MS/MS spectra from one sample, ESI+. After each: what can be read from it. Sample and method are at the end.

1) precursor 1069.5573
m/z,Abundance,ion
71.049,285,C4H7O+
85.029,891,C4H5O2+
95.086,356,C7H11+
101.023,192,C4H5O3+
107.086,168,C8H11+
109.101,296,C8H13+
121.101,192,C9H13+
127.039,574,C6H7O3+
129.055,246,C6H9O3+
141.018,390,C6H5O4+
145.050,1000,C6H9O4+
149.133,180,C11H17+
161.133,178,C12H17+
175.148,163,C13H19+
177.164,242,C13H21+
189.164,210,C14H21+
201.164,334,C15H21+
203.180,320,C15H23+
217.195,281,C16H25+
405.352,266,C30H45+
423.362,981,C30H47O+
424.365,269,
Which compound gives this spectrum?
Likely Soyasaponin bg, CC1=C(O)C(=O)CC(OC2CC(C)(C)CC3C4=CCC5C6(C)CCC(OC7OC(C(=O)O)C(O)C(O)C7OC7OC(CO)C(O)C(O)C7OC7OC(C)C(O)C(O)C7O)C(C)(CO)C6CCC5(C)C4(C)CCC23C)O1 or a close isomer (C54H84O21, [M+H]+). It comes off at 4.6 min.
Candidates, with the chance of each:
  21% Soyasaponin bg, CC1=C(O)C(=O)CC(OC2CC(C)(C)CC3C4=CCC5C6(C)CCC(OC7OC(C(=O)O)C(O)C(O)C7OC7OC(CO)C(O)C(O)C7OC7OC(C)C(O)C(O)C7O)C(C)(CO)C6CCC5(C)C4(C)CCC23C)O1 as [M+H]+
  3% Primulic acid, CC1OC(OC2C(OC3CCC4(C)C(CCC5(C)C4CC=C4C6CC(C)(C)CCC6(CO)C(O)CC45C)C3(C)C)OC(C(=O)O)C(OC3OC(COC4OC(CO)C(O)C(O)C4O)C(O)C(O)C3O)C2O)C(O)C(O)C1O as [M+H-2H2O]+
  76% none of these

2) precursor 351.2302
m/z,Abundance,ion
67.055,395,C5H7+
69.070,214,C5H9+
81.070,927,C6H9+
83.086,204,C6H11+
93.070,198,C7H9+
95.086,1000,C7H11+
107.086,261,C8H11+
109.101,566,C8H13+
119.086,220,C9H11+
121.101,438,C9H13+
123.117,321,C9H15+
133.101,190,C10H13+
147.117,264,C11H15+
161.133,257,C12H17+
177.055,243,
239.138,190,
261.132,210,
261.221,215,
270.138,327,
279.232,341,
309.163,433,
320.170,457,
Which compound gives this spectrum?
Best ion formula, uncertain: C24H31O2+. May be an in-source fragment. It comes off at 4.6 min.

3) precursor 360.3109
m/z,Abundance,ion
67.055,353,C5H7+
69.070,142,C5H9+
81.070,854,C6H9+
83.086,138,C6H11+
93.070,126,C7H9+
95.086,796,C7H11+
107.086,107,C8H11+
109.101,680,C8H13+
121.101,282,C9H13+
123.117,410,C9H15+
135.117,252,C10H15+
137.133,132,C10H17+
147.117,278,C11H15+
161.133,127,C12H17+
165.129,98,C11H17O+
173.117,287,C9H17O3+
179.142,94,C12H19O+
243.211,119,C18H27+
261.222,417,C18H29O+ loss of C2H13NO3
279.231,1000,C18H31O2+ loss of C2H11NO2
280.234,276,
297.242,264,C18H33O3+ loss of C2H9NO
Which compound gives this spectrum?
Likely formula C20H38O4 ([M+NH4]+, ion C20H42NO4+). It comes off at 4.7 min.

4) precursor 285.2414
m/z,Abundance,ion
55.055,368,C4H7+
67.055,393,C5H7+
69.070,1000,C5H9+
81.070,927,C6H9+
83.086,766,C6H11+
93.070,339,C7H9+
95.086,968,C7H11+
97.065,186,C6H9O+
97.101,782,C7H13+
107.086,282,C8H11+
109.101,548,C8H13+
111.117,337,C8H15+
119.086,298,C9H11+
121.101,681,C9H13+
123.117,256,C9H15+
133.101,387,C10H13+
135.117,650,C10H15+
139.112,198,C9H15O+
147.117,389,C11H15+
161.133,297,
217.195,677,C16H25+ loss of CH8O3
235.206,454,C16H27O+ loss of CH6O2
Identity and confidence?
Composition C17H33O3+; not identified further. Likely class: Fatty Acyls. It comes off at 4.7 min.

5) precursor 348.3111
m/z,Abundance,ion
67.055,509,C5H7+
69.070,288,C5H9+
81.070,973,C6H9+
83.086,250,C6H11+
85.101,249,C6H13+
91.054,331,C7H7+
93.070,339,C7H9+
95.086,1000,C7H11+
97.101,274,C7H13+
107.086,282,C8H11+
109.101,674,C8H13+
113.096,265,C7H13O+
121.101,327,C9H13+
123.080,301,C8H11O+
123.117,314,C9H15+
133.101,314,C10H13+
135.117,314,C10H15+
149.132,319,C11H17+
159.117,240,C12H15+
179.143,272,C12H19O+
279.233,389,
280.235,248,
Annotation?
Best ion formula, uncertain: C19H42NO4+. It comes off at 4.7 min.

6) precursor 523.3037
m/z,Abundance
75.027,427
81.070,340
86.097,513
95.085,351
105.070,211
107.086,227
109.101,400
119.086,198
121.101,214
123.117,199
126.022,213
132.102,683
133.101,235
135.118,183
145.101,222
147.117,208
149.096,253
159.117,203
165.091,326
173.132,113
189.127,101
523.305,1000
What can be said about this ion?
Low-mass fragments fit 173.132 C13H17+, 159.117 C12H15+, 149.096 C10H13O+, 147.117 C11H15+, 145.101 C11H13+, 135.118 C10H15+, 133.101 C10H13+, 123.117 C9H15+, 121.101 C9H13+, 119.086 C9H11+, 109.101 C8H13+, 107.086 C8H11+, 105.070 C8H9+, 95.085 C7H11+, 86.097 C5H12N+, 81.070 C6H9+. Possible markers: 86.097 (leucine or isoleucine immonium). No confident formula. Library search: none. It comes off at 4.7 min.

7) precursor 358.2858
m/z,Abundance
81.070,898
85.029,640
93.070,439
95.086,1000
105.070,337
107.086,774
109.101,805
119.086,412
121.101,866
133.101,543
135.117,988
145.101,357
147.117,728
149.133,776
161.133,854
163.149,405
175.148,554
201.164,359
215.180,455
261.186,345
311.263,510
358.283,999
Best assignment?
Low-mass fragments fit 163.149 C12H19+, 161.133 C12H17+, 149.133 C11H17+, 147.117 C11H15+, 145.101 C11H13+, 135.117 C10H15+, 133.101 C10H13+, 121.101 C9H13+, 119.086 C9H11+, 109.101 C8H13+, 107.086 C8H11+, 105.070 C8H9+, 95.086 C7H11+, 93.070 C7H9+, 85.029 C4H5O2+, 81.070 C6H9+. Ranked ion formulas (unconfirmed): C22H36N3O+ 0.13. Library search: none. It comes off at 4.7 min.

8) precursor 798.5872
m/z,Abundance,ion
145.101,106,C11H13+
147.117,22,
149.133,48,C11H17+
163.149,19,
199.148,21,
201.164,20,
213.164,18,
215.180,36,
245.153,25,
259.169,20,
309.257,547,C23H33+
310.261,109,
319.242,35,
327.268,19,
337.253,146,C24H33O+
338.257,27,
355.264,486,C24H35O2+
356.268,111,
373.274,710,C24H37O3+
374.278,174,
391.285,1000,C24H39O4+
392.288,222,
Which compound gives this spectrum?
Likely 12-Ketolithocholic acid, CC(CCC(=O)O)C1CCC2C3CCC4CC(O)CCC4(C)C3CC(=O)C12C or a close isomer (C24H38O4, [2M+NH4]+). Likely class: Steroids and steroid derivatives. Another ion of the same compound would help confirm this. It comes off at 4.8 min.

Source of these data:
Sample origin: Mus musculus
Instrument: Q Exactive
Study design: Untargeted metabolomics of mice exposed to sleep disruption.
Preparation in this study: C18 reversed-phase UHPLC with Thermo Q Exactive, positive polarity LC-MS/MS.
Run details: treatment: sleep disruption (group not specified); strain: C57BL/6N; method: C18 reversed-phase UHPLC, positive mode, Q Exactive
Data set: ONR MouseStudy
